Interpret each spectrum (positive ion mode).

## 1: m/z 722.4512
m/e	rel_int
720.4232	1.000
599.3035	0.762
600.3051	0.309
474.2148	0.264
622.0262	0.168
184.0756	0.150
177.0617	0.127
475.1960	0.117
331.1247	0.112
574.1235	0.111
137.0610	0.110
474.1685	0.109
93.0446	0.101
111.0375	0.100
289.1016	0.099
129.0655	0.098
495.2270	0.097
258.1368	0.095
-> Fragments with one fitting formula: 129.0655 C5H9N2O2+, 93.0446 C5H5N2+. No formula scored well. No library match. Retention time: 2.8 min.

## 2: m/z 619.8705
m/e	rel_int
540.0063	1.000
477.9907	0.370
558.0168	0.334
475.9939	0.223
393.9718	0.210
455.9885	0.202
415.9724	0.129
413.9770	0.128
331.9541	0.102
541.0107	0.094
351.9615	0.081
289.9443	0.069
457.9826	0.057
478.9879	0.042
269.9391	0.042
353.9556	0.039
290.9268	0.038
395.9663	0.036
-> Likely inorganic or metal-containing ion. Confidence 0.80. Retention time: 2.4 min.

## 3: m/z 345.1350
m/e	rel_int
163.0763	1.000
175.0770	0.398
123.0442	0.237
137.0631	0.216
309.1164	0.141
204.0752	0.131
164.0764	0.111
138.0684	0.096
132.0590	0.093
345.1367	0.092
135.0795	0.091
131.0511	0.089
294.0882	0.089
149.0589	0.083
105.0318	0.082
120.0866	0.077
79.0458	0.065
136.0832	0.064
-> C19H21O6+; most likely C19H20O6 as [M+H]+. No structure assigned. Confidence 0.78. Retention time: 2.5 min.
Assigned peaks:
- 345.1367 precursor
- 163.0763 C10H11O2+ loss of C9H10O4
- 149.0589 C9H9O2+ loss of C10H12O4
- 123.0442 C7H7O2+

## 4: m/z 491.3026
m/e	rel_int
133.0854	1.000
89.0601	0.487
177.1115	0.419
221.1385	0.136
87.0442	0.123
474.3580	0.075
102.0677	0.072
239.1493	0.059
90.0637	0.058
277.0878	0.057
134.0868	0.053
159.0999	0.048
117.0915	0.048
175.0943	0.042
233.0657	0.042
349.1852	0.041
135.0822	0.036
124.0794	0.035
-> Fragments with one fitting formula: 89.0601 C4H9O2+, 87.0442 C4H7O2+. Commonly read as 89.0601 (polyethylene glycol unit), though other structures fit. No formula scored well. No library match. Retention time: 3.1 min.

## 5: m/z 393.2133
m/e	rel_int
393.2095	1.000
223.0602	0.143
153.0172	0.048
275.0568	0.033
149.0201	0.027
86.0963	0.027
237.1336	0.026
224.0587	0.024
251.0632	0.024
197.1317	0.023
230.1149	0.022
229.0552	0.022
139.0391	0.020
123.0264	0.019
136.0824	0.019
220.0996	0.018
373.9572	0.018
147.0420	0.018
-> Fragments with one fitting formula: 139.0391 C7H7O3+, 86.0963 C5H12N+. Commonly read as 86.0963 (leucine or isoleucine immonium), though other structures fit. No formula scored well. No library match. Retention time: 0.7 min.

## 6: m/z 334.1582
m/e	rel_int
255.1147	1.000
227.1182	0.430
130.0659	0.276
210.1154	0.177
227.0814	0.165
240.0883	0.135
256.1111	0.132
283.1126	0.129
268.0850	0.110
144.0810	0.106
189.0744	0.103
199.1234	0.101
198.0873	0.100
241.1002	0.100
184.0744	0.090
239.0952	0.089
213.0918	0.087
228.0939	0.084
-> Fragments with one fitting formula: 144.0810 C10H10N+, 130.0659 C9H8N+. Commonly read as 130.0659 (indole methylene), though other structures fit. No formula scored well. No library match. Retention time: 2.3 min.

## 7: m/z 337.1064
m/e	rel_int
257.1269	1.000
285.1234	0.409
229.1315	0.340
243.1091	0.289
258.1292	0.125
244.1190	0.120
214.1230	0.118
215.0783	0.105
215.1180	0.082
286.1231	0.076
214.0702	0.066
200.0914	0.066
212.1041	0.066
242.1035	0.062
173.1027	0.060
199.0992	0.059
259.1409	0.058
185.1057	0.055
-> Ion formula C18H18NaO5+; adduct and structure open. Another ion of the same compound would help confirm this. Much of the strong signal is not assigned to this ion. Retention time: 2.5 min.

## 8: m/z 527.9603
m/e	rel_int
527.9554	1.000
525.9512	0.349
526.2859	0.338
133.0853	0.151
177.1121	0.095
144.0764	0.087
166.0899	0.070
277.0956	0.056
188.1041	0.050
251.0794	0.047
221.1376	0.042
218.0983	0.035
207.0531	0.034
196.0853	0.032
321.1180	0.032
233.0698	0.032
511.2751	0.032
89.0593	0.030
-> Fragments with one fitting formula: 144.0764 C5H10N3O2+, 89.0593 C4H9O2+. No formula scored well. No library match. Retention time: 3.2 min.

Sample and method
Organism or sample type: Homo sapiens and Solanum lycopersicum mixture
Acquired on: maXis
Preparation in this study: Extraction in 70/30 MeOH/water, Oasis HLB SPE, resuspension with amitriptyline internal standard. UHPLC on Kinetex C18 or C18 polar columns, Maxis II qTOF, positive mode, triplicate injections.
Extract: 70/30 methanol/water, SPE Oasis HLB
Serum percent: 0
Material: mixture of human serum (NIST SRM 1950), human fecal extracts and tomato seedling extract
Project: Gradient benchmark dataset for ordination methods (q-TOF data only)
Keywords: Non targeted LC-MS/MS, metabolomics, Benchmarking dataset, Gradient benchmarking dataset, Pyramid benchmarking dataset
